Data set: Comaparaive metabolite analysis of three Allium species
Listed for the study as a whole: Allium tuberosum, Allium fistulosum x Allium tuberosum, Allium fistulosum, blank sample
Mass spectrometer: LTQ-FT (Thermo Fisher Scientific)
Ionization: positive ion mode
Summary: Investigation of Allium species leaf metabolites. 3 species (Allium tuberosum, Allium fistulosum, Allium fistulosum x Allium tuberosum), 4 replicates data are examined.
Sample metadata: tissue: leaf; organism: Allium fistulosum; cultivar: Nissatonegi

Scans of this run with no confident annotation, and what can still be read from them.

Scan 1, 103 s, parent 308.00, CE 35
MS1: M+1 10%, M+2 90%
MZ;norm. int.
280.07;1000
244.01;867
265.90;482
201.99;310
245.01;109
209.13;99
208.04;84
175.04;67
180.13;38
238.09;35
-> Reads as inorganic or metal-containing ion. This scan alone may not settle the call. Confidence 0.78.

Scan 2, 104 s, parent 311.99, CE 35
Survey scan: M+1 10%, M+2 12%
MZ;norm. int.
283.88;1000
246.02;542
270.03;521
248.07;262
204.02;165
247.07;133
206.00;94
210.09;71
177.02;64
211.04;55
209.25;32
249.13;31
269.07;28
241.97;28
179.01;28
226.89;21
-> Reads as metal adduct ion. This scan alone may not settle the call. Confidence 0.69.

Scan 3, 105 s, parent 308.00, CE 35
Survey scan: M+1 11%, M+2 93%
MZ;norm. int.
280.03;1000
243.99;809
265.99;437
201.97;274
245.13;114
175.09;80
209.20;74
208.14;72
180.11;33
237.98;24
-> Reads as inorganic or metal-containing ion. This scan alone may not settle the call. Confidence 0.78.
